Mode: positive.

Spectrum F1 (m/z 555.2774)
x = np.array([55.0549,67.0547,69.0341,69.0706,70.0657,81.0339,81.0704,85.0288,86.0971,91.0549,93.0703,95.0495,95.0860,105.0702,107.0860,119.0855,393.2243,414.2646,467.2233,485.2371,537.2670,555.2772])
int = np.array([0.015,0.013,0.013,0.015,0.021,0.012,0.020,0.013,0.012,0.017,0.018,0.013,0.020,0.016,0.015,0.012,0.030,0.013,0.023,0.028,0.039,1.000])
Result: By mass alone: 119.0855 C9H11+, 107.0860 C8H11+, 105.0702 C8H9+, 95.0860 C7H11+, 95.0495 C6H7O+, 93.0703 C7H9+, 86.0971 C5H12N+, 85.0288 C4H5O2+, 81.0704 C6H9+, 81.0339 C5H5O+, 70.0657 C4H8N+, 67.0547 C5H7+. Collision energy 27.5.

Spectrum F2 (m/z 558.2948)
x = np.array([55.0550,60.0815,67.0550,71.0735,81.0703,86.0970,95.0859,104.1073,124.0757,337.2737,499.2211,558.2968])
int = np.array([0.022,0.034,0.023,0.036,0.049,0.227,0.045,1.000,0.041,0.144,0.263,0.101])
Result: A weak lead: LPC 18:2, C26H50NO7P, [M+K]+. Confidence 0.57. Collision energy 27.5.
Assigned peaks: 558.2968: precursor; 337.2737: C21H37O3+; 124.0757: C7H10NO+; 104.1073: C5H14NO+; 95.0859: C7H11+; 86.0970: C5H12N+; 81.0703: C6H9+

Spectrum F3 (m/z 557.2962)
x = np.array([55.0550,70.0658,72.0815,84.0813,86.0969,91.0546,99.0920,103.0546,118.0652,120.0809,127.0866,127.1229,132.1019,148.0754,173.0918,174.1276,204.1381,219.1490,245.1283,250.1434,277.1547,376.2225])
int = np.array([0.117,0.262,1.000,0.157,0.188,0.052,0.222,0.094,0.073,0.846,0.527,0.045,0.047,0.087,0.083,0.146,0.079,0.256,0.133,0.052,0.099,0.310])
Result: By mass alone: 174.1276 C12H16N+, 127.0866 C6H11N2O+, 120.0809 C8H10N+, 118.0652 C8H8N+, 103.0546 C8H7+, 99.0920 C5H11N2+, 91.0546 C7H7+, 86.0969 C5H12N+, 84.0813 C5H10N+. Collision energy 27.5.

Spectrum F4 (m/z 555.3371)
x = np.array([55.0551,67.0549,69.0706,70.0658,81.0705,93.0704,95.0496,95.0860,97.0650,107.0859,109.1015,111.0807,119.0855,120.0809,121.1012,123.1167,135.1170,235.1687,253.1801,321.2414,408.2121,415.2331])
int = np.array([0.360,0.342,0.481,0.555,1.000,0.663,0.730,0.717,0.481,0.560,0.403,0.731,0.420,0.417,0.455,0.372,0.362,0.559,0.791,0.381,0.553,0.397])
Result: By mass alone: 135.1170 C10H15+, 123.1167 C9H15+, 121.1012 C9H13+, 120.0809 C8H10N+, 119.0855 C9H11+, 111.0807 C7H11O+, 109.1015 C8H13+, 107.0859 C8H11+, 97.0650 C6H9O+, 95.0860 C7H11+, 95.0496 C6H7O+, 93.0704 C7H9+, 81.0705 C6H9+. Collision energy 27.5.

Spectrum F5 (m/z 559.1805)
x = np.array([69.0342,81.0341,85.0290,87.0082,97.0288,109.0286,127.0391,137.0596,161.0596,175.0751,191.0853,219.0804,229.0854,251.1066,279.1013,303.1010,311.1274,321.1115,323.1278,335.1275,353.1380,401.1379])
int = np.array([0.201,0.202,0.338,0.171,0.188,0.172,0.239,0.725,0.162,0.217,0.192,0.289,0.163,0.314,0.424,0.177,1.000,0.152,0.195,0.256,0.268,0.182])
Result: The ion is C28H31O12+. Confidence 0.96. Collision energy 27.5.
Assigned peaks: 335.1275: C21H19O4+; 323.1278: C20H19O4+; 279.1013: C18H15O3+; 251.1066: C17H15O2+; 229.0854: C14H13O3+; 219.0804: C16H11O+; 191.0853: C15H11+; 175.0751: C11H11O2+; 161.0596: C10H9O2+; 137.0596: C8H9O2+; 127.0391: C6H7O3+; 109.0286: C6H5O2+; 97.0288: C5H5O2+; 87.0082: C3H3O3+; 85.0290: C4H5O2+; 81.0341: C5H5O+; 69.0342: C4H5O+

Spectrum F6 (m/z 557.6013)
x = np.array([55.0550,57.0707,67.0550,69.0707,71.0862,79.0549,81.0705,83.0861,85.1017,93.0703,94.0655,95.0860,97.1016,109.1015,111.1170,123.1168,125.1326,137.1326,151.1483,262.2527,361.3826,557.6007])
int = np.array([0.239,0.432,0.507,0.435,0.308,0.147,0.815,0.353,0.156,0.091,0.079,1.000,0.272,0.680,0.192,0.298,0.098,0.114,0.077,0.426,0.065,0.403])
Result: Tentative composition C40H77+. Confidence 0.87. Collision energy 27.5.
Assigned peaks: 557.6007: precursor; 361.3826: C26H49+; 151.1483: C11H19+; 137.1326: C10H17+; 125.1326: C9H17+; 123.1168: C9H15+; 111.1170: C8H15+; 109.1015: C8H13+; 97.1016: C7H13+; 95.0860: C7H11+; 93.0703: C7H9+; 85.1017: C6H13+; 83.0861: C6H11+; 81.0705: C6H9+; 79.0549: C6H7+; 71.0862: C5H11+; 69.0707: C5H9+; 67.0550: C5H7+; 57.0707: C4H9+; 55.0550: C4H7+

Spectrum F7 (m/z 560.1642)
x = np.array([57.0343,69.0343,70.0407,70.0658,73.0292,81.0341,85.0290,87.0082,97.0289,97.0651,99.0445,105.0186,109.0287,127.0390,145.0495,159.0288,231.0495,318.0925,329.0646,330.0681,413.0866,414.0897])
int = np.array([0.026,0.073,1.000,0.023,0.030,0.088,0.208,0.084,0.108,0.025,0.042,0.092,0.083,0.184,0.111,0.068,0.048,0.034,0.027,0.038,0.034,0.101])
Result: By mass alone: 145.0495 C6H9O4+, 127.0390 C6H7O3+, 109.0287 C6H5O2+, 105.0186 C3H5O4+, 97.0289 C5H5O2+, 87.0082 C3H3O3+, 85.0290 C4H5O2+, 81.0341 C5H5O+. Collision energy 27.5.

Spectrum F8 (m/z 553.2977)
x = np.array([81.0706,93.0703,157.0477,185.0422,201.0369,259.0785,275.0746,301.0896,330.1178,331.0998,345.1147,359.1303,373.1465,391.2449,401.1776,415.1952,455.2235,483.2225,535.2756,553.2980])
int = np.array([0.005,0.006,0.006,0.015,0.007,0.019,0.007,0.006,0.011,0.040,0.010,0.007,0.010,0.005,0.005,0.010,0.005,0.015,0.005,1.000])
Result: A weak lead: MGMG 18:3;O, C27H46O10, [M+Na]+. Confidence 0.59. Collision energy 27.5.
Assigned peaks: 553.2980: precursor; 483.2225: C22H36NaO10+; 415.1952: C18H32NaO9+; 331.0998: C12H20NaO9+; 301.0896: C11H18NaO8+; 275.0746: C9H16NaO8+; 259.0785: C9H16NaO7+; 201.0369: C6H10NaO6+; 185.0422: C6H10NaO5+; 157.0477: C5H10NaO4+; 93.0703: C7H9+; 81.0706: C6H9+

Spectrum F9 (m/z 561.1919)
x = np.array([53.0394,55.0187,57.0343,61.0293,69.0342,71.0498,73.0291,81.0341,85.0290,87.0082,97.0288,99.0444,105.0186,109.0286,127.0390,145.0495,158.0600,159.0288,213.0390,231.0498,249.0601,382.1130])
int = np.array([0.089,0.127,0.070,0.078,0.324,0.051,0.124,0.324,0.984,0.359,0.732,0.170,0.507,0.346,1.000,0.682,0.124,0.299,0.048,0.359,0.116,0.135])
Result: Tentative composition C23H33N2O14+. Likely class: Organooxygen compounds. Confidence 0.60. Collision energy 27.5.
Assigned peaks: 382.1130: C17H20NO9+; 249.0601: C9H13O8+; 231.0498: C9H11O7+; 213.0390: C9H9O6+; 159.0288: C6H7O5+; 158.0600: C10H8NO+; 145.0495: C6H9O4+; 127.0390: C6H7O3+; 109.0286: C6H5O2+; 105.0186: C3H5O4+; 99.0444: C5H7O2+; 97.0288: C5H5O2+; 87.0082: C3H3O3+; 85.0290: C4H5O2+; 81.0341: C5H5O+; 73.0291: C3H5O2+; 71.0498: C4H7O+; 69.0342: C4H5O+; 61.0293: C2H5O2+; 57.0343: C3H5O+; 55.0187: C3H3O+; 53.0394: C4H5+

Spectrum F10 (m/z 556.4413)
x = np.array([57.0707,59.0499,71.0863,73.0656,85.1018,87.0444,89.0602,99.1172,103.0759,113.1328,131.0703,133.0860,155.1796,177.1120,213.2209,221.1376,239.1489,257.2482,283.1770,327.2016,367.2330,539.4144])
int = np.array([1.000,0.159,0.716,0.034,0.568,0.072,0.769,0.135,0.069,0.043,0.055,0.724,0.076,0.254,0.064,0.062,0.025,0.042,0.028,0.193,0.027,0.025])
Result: [M+NH4]+ of C28H58O9; probably Octaethylene glycol monododecyl ether, CCCCCCCCCCCCOCCOCCOCCOCCOCCOCCOCCOCCO or a near isomer. Likely class: Organooxygen compounds. Confidence 0.72. Collision energy 27.5.
Possible structures for C28H58O9 [M+NH4]+ (probability): Octaethylene glycol monododecyl ether, CCCCCCCCCCCCOCCOCCOCCOCCOCCOCCOCCOCCO 0.72; other 0.28
Assigned peaks: 327.2016: C14H31O8+; 257.2482: C16H33O2+; 213.2209: C14H29O+; 177.1120: C8H17O4+; 155.1796: C11H23+; 133.0860: C6H13O3+; 131.0703: C6H11O3+; 113.1328: C8H17+; 103.0759: C5H11O2+; 99.1172: C7H15+; 89.0602: C4H9O2+; 87.0444: C4H7O2+; 85.1018: C6H13+; 71.0863: C5H11+; 59.0499: C3H7O+; 57.0707: C4H9+

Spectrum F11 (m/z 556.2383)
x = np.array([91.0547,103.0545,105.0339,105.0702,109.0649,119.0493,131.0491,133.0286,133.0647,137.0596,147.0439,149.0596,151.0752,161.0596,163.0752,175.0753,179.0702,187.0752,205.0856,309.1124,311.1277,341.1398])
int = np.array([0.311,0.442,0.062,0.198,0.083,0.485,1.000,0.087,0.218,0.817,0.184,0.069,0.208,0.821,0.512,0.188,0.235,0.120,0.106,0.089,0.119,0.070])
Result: Tentatively COc1cc(C(OC2OC(CO)C(O)C(O)C2O)C(CO)Oc2ccc(C=CCO)cc2OC)ccc1O or a related isomer (C26H34O12, [M+NH4]+). Confidence 0.53. Collision energy 27.5.
Possible structures for C26H34O12 [M+NH4]+ (probability): Citrusin A, COc1cc(C=CCO)ccc1OC(CO)C(O)c1ccc(OC2OC(CO)C(O)C(O)C2O)c(OC)c1 0.30; COc1ccc(C(OC2OC(CO)C(O)C(O)C2O)C(CO)Oc2ccc(C=CCO)cc2OC)cc1O 0.13; COc1cc(C(OC2OC(CO)C(O)C(O)C2O)C(CO)Oc2ccc(C=CCO)cc2OC)ccc1O 0.11; COc1cc(C(O)C(CO)Oc2ccc(C=CCOC3OC(CO)C(O)C(O)C3O)cc2OC)ccc1O 0.07; COc1cc(C(O)C(COC2OC(CO)C(O)C(O)C2O)Oc2ccc(C=CCO)cc2OC)ccc1O 0.07; other 0.32
Assigned peaks: 205.0856: C12H13O3+; 187.0752: C12H11O2+; 179.0702: C10H11O3+; 175.0753: C11H11O2+; 163.0752: C10H11O2+; 161.0596: C10H9O2+; 151.0752: C9H11O2+; 149.0596: C9H9O2+; 147.0439: C9H7O2+; 137.0596: C8H9O2+; 133.0647: C9H9O+; 133.0286: C8H5O2+; 131.0491: C9H7O+; 119.0493: C8H7O+; 109.0649: C7H9O+; 105.0702: C8H9+; 105.0339: C7H5O+; 103.0545: C8H7+; 91.0547: C7H7+

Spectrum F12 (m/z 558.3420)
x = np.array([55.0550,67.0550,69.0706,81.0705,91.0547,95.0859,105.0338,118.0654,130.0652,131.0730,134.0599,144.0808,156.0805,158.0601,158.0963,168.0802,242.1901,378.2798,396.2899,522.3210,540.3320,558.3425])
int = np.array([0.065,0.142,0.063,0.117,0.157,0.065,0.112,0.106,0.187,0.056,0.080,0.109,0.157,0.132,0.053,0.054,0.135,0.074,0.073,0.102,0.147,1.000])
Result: Precursor loses H2O to 540.3320, C6H10O5 to 396.2899, C6H12O6 to 378.2798. By mass alone: 158.0963 C11H12N+, 158.0601 C10H8NO+, 144.0808 C10H10N+, 134.0599 C8H8NO+, 130.0652 C9H8N+, 118.0654 C8H8N+, 95.0859 C7H11+, 91.0547 C7H7+, 81.0705 C6H9+. Collision energy 27.5.

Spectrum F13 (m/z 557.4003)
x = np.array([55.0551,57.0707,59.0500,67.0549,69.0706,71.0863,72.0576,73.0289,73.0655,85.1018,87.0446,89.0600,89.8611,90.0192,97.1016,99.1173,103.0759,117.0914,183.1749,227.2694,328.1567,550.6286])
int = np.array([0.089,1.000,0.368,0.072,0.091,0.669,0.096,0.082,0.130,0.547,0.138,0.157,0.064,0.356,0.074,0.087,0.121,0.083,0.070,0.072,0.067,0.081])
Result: By mass alone: 117.0914 C6H13O2+, 103.0759 C5H11O2+, 99.1173 C7H15+, 97.1016 C7H13+, 89.0600 C4H9O2+, 87.0446 C4H7O2+, 85.1018 C6H13+, 73.0289 C3H5O2+. Collision energy 27.5.

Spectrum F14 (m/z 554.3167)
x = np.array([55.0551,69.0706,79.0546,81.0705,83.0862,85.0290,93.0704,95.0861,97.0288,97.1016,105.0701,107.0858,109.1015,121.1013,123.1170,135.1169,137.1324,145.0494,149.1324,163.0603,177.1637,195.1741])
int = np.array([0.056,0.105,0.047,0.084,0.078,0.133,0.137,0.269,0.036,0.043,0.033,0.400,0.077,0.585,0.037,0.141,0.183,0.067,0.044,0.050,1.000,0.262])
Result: Tentatively CC1=C(CCC(C)OC2OC(CO)C(O)C(O)C2O)C(C)(C)CC(OC2OC(CO)C(O)C(O)C2O)C1 or a related isomer (C25H44O12, [M+NH4]+). Confidence 0.51. Collision energy 27.5.
Assigned peaks: 195.1741: C13H23O+; 177.1637: C13H21+; 163.0603: C6H11O5+; 149.1324: C11H17+; 145.0494: C6H9O4+; 137.1324: C10H17+; 135.1169: C10H15+; 121.1013: C9H13+; 109.1015: C8H13+; 107.0858: C8H11+; 97.1016: C7H13+; 95.0861: C7H11+; 93.0704: C7H9+; 85.0290: C4H5O2+; 83.0862: C6H11+; 81.0705: C6H9+; 79.0546: C6H7+; 69.0706: C5H9+; 55.0551: C4H7+

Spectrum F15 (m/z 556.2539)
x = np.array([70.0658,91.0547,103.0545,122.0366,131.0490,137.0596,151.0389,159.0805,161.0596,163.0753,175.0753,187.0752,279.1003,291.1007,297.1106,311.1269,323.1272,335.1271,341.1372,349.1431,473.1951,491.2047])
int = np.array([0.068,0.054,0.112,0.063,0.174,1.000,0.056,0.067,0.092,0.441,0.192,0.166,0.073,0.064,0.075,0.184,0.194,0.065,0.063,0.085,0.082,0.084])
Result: By mass alone: 159.0805 C11H11O+, 151.0389 C8H7O3+, 131.0490 C9H7O+, 103.0545 C8H7+, 91.0547 C7H7+. Collision energy 27.5.

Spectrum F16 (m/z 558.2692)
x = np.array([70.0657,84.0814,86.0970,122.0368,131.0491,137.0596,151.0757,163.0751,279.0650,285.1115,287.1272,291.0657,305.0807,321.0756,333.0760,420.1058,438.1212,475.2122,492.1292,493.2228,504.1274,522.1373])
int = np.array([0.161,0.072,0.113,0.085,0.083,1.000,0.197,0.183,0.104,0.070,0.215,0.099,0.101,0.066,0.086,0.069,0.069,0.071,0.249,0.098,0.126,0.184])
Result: Tentative composition C30H40NO9+. Confidence 0.57. Collision energy 27.5.
Assigned peaks: 493.2228: C29H33O7+; 475.2122: C29H31O6+; 305.0807: C19H13O4+; 291.0657: C18H11O4+; 279.0650: C17H11O4+; 163.0751: C10H11O2+; 151.0757: C9H11O2+; 137.0596: C8H9O2+; 131.0491: C9H7O+

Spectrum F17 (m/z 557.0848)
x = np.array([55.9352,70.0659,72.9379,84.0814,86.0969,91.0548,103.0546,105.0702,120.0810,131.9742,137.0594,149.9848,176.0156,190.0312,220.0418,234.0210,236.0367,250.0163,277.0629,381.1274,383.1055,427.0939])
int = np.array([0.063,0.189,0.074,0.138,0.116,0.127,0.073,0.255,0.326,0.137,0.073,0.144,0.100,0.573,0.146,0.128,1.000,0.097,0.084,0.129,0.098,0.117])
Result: By mass alone: 120.0810 C8H10N+, 105.0702 C8H9+, 103.0546 C8H7+, 91.0548 C7H7+, 86.0969 C5H12N+, 84.0814 C5H10N+. Collision energy 27.5.

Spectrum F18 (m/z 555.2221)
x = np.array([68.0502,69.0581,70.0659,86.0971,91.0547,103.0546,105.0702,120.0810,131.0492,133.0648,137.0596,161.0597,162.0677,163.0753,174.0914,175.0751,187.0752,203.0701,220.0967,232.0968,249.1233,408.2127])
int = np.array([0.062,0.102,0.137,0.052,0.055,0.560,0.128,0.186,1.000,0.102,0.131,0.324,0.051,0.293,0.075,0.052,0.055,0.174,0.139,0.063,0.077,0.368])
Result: By mass alone: 174.0914 C11H12NO+, 120.0810 C8H10N+, 105.0702 C8H9+, 103.0546 C8H7+, 91.0547 C7H7+, 86.0971 C5H12N+. Collision energy 27.5.

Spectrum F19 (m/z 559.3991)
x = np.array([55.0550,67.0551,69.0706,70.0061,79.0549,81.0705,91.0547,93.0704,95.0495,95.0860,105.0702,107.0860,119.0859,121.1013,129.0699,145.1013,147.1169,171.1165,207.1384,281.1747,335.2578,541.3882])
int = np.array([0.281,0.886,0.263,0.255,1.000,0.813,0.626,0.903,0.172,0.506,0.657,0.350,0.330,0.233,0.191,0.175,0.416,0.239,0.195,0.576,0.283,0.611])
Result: Tentative composition C34H55O6+. Confidence 0.81. Collision energy 27.5.
Assigned peaks: 541.3882: C34H53O5+; 335.2578: C21H35O3+; 281.1747: C16H25O4+; 207.1384: C13H19O2+; 171.1165: C13H15+; 147.1169: C11H15+; 145.1013: C11H13+; 129.0699: C10H9+; 121.1013: C9H13+; 119.0859: C9H11+; 107.0860: C8H11+; 105.0702: C8H9+; 95.0860: C7H11+; 95.0495: C6H7O+; 93.0704: C7H9+; 91.0547: C7H7+; 81.0705: C6H9+; 79.0549: C6H7+; 69.0706: C5H9+; 67.0551: C5H7+; 55.0550: C4H7+

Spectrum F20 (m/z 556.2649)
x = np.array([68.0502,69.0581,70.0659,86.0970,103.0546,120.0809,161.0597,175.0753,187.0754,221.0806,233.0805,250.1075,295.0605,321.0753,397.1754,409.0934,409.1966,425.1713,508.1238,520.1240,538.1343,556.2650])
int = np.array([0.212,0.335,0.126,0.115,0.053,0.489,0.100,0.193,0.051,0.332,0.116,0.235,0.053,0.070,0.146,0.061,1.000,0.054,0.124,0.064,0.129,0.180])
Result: By mass alone: 120.0809 C8H10N+, 103.0546 C8H7+, 86.0970 C5H12N+. Collision energy 27.5.

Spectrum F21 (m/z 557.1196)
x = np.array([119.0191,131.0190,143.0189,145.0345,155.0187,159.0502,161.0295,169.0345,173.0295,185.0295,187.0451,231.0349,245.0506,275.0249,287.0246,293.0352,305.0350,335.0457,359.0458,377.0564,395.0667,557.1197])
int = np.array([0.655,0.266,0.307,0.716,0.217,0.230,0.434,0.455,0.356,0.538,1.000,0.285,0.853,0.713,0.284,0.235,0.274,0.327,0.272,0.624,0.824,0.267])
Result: Precursor loses C6H12O6 to 377.0564. Collision energy 27.5.

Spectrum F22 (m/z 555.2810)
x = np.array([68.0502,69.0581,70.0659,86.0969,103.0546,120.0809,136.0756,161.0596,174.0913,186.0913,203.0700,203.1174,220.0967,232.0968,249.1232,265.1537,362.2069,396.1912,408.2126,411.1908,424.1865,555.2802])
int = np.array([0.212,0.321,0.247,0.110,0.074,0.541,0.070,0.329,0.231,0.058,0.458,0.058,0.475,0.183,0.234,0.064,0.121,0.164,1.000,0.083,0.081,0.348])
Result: By mass alone: 174.0913 C11H12NO+, 136.0756 C8H10NO+, 120.0809 C8H10N+, 103.0546 C8H7+, 86.0969 C5H12N+. Collision energy 27.5.

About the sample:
Species named by the depositors: Passiflora edulis
Acquired on: Q Exactive
Title: Reference metabolome of Passiflora edulis, several tissues, redundant spectra removed
